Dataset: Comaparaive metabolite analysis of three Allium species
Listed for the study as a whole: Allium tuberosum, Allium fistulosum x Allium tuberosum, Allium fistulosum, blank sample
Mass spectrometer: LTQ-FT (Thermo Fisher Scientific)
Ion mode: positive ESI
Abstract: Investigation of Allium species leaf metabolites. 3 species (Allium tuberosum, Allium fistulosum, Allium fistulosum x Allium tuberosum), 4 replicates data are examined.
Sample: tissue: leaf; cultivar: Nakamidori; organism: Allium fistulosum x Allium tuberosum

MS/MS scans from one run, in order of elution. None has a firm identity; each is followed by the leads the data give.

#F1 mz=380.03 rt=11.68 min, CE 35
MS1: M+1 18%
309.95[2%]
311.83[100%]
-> Likely inorganic or metal-containing ion. This scan alone may not settle the call.

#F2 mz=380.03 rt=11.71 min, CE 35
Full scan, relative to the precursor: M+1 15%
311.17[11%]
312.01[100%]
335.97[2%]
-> Likely inorganic or metal-containing ion. This scan alone may not settle the call.

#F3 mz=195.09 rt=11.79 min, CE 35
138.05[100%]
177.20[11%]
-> Ion formula probably C8H11N4O2+.

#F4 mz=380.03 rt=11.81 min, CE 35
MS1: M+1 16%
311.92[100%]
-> Likely inorganic or metal-containing ion.

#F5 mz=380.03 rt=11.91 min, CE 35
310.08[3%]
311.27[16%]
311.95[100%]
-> Likely inorganic or metal-containing ion.

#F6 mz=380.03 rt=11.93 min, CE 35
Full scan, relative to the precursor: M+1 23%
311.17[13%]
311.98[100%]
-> Likely inorganic or metal-containing ion. This scan alone may not settle the call.

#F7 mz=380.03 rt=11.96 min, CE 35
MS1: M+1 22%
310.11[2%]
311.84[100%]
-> Likely inorganic or metal-containing ion.

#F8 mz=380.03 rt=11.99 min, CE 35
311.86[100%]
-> Likely inorganic or metal-containing ion.

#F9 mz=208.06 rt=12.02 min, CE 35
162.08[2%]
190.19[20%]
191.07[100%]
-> Ion formula probably C10H11ClN3+. This scan alone may not settle the call.

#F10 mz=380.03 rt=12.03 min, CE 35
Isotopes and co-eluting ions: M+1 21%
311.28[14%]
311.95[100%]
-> Likely inorganic or metal-containing ion. This scan alone may not settle the call.

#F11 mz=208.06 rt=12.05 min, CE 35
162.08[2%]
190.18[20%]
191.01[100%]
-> Ion formula probably C10H11ClN3+. This scan alone may not settle the call.

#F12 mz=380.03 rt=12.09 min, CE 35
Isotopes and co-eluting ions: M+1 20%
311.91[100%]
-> Likely inorganic or metal-containing ion. This scan alone may not settle the call.

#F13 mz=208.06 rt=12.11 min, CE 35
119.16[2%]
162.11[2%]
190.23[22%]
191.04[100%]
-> Ion formula probably C10H11ClN3+. This scan alone may not settle the call.

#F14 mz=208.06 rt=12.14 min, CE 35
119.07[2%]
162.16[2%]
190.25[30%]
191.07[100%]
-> Ion formula probably C10H11ClN3+. This scan alone may not settle the call.

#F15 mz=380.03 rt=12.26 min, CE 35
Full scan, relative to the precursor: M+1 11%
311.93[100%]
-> Likely inorganic or metal-containing ion. This scan alone may not settle the call.

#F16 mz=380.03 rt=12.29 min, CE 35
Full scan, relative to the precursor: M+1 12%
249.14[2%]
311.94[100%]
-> Likely inorganic or metal-containing ion. This scan alone may not settle the call.

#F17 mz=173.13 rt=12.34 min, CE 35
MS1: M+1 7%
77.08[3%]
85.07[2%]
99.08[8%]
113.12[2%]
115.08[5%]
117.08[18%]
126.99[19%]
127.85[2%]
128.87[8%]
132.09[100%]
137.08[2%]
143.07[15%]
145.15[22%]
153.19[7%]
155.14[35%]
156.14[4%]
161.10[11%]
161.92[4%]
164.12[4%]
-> Ion formula probably C8H17N2O2+. This ion alone may not settle the call.

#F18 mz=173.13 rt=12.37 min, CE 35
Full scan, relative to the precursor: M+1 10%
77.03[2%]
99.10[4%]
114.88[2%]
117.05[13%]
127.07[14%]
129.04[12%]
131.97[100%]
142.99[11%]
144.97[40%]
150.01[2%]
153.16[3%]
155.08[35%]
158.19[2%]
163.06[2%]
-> Ion formula probably C8H17N2O2+. This ion alone may not settle the call.

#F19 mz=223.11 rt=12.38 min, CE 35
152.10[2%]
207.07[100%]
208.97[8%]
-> Ion formula probably C11H15N2O3+. This ion alone may not settle the call.
